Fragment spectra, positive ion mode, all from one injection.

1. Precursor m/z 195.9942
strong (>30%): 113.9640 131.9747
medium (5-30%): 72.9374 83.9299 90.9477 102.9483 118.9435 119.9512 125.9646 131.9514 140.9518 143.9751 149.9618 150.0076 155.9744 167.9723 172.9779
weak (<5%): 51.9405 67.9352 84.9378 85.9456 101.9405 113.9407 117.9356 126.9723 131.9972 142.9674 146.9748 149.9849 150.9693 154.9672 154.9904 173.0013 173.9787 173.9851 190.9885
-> Likely inorganic or metal-containing ion. Confidence 0.80. Observed at 7.9 min.

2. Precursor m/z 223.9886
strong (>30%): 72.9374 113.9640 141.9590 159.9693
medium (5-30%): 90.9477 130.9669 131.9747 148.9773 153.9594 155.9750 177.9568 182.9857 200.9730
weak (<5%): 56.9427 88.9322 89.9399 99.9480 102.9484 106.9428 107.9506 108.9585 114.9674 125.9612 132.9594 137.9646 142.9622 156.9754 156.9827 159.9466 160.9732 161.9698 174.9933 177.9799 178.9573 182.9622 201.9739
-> Likely inorganic or metal-containing ion. Confidence 0.80. Observed at 8.0 min.

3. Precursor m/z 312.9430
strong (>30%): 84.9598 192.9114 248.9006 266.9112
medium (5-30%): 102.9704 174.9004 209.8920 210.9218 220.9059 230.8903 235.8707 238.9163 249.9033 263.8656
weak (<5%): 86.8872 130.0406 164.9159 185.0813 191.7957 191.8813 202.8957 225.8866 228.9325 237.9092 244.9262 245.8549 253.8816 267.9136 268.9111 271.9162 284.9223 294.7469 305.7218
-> Likely inorganic or metal-containing ion. Confidence 0.80. Observed at 8.0 min.

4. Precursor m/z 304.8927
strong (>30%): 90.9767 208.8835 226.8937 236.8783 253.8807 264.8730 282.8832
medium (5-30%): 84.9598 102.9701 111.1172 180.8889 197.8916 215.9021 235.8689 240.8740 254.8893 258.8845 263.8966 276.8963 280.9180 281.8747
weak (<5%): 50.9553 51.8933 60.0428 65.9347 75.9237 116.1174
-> Likely inorganic or metal-containing ion. Confidence 0.80. Observed at 8.0 min.

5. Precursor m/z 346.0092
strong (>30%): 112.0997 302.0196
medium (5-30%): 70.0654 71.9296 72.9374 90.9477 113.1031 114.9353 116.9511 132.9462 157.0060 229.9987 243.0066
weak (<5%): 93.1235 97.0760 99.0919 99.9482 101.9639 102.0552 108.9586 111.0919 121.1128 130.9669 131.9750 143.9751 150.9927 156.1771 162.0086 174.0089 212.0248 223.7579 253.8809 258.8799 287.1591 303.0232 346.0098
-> Precursor loses CO2 to 302.0196. Fragments with one fitting formula: 70.0654 C4H8N+. Commonly read as 70.0654 (proline immonium), though other structures fit. Observed at 8.0 min.

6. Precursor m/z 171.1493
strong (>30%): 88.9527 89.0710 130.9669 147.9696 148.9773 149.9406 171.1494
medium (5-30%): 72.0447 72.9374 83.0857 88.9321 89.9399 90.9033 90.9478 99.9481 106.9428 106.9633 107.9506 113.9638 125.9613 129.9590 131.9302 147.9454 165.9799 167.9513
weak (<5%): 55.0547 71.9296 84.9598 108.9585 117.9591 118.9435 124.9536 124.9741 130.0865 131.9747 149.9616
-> Tentative composition C9H19N2O+. This spectrum alone may not be enough to confirm it. Some main peaks are unassigned, so the spectrum may be mixed. Observed at 8.0 min.

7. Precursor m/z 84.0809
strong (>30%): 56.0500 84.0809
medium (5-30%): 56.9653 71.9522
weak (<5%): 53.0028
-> Composition C5H10N+; not identified further. This scan alone may not settle the call. Confidence 0.97. Observed at 8.0 min.
Possible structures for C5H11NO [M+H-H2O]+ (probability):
  N-Butylformamide, CCCCNC=O: 0.08
  Pentanamide, CCCCC(N)=O: 0.04
  N-Isobutylformamide, CC(C)CNC=O: 0.03
  Diethylformamide, CCN(C=O)CC: 0.03
  none of these: 0.82

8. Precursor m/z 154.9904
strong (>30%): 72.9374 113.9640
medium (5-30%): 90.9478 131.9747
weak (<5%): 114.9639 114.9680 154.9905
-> Likely inorganic or metal-containing ion. Confidence 0.80. Observed at 7.8 min.

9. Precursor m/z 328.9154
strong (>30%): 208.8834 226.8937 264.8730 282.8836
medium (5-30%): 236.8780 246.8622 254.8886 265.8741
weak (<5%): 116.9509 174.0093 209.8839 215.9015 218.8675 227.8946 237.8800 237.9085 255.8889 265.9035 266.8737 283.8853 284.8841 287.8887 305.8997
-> Likely inorganic or metal-containing ion. Confidence 0.80. Observed at 8.0 min.

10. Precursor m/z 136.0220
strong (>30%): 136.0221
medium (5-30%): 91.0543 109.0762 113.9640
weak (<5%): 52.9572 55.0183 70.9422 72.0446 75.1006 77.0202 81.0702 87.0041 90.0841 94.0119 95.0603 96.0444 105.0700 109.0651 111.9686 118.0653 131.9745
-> Precursor loses C2H2O to 94.0119. Observed at 8.0 min.

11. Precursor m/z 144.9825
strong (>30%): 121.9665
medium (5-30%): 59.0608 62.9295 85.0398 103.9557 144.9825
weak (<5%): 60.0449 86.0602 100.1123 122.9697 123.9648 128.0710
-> Likely inorganic or metal-containing ion. Confidence 0.80. Observed at 7.7 min.

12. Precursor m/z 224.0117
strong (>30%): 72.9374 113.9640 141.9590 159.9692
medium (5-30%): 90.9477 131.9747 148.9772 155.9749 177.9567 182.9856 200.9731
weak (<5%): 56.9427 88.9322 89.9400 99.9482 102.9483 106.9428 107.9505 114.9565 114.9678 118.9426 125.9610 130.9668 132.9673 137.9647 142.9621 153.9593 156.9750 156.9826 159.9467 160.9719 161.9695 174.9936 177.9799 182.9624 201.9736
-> Likely inorganic or metal-containing ion. Confidence 0.80. Observed at 8.0 min.

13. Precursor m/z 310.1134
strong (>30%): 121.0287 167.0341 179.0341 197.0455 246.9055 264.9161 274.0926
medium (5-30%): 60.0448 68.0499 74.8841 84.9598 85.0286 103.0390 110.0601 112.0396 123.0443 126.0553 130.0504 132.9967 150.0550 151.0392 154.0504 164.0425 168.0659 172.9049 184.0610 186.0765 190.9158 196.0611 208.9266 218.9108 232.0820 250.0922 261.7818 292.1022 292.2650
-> Likely N-acetylneuraminate, CC(=O)NC1C(O)CC(O)(C(=O)O)OC1C(O)C(O)CO or a close isomer (C11H19NO9, [M+H]+). Class: Organooxygen compounds. Confidence 0.83. Observed at 8.0 min.
Possible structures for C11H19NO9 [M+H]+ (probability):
  N-acetylneuraminate, CC(=O)NC1C(O)CC(O)(C(=O)O)OC1C(O)C(O)CO: 0.27
  Aceneuramic acid, CC(=O)NC(C(O)CC(=O)C(=O)O)C(O)C(O)C(O)CO: 0.06
  CC(=O)NC1C(O)CC(O)(C(=O)O)OC(CO)C(O)C1O: 0.05
  none of these: 0.62

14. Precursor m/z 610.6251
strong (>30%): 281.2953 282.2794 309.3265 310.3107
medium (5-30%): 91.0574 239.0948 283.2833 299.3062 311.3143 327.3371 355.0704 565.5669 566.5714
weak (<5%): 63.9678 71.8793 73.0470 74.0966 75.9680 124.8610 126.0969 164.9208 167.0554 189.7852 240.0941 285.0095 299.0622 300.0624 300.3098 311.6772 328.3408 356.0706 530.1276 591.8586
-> Tentative composition C38H80N3O2+. Another ion of the same compound would help confirm this. Confidence 0.79. Observed at 7.7 min.

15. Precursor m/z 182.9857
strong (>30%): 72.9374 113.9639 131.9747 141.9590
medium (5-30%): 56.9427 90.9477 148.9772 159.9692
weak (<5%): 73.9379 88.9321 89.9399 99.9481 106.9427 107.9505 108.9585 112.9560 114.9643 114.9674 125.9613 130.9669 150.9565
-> Likely inorganic or metal-containing ion. Confidence 0.80. Observed at 7.9 min.

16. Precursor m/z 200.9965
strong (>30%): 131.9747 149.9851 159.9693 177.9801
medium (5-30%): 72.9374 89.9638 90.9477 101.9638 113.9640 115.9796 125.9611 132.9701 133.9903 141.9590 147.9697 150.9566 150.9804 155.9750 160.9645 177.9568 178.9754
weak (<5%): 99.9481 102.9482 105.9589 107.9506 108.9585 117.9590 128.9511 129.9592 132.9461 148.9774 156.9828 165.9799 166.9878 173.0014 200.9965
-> Likely inorganic or metal-containing ion. Confidence 0.80. Observed at 8.0 min.

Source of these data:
Source: Mus musculus
Acquired on: Q Exactive
Time: 10 weeks
Material: blood plasma
Dataset: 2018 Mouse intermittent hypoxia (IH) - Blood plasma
Keywords: intermittent hypoxia, Blood plasma
Accession: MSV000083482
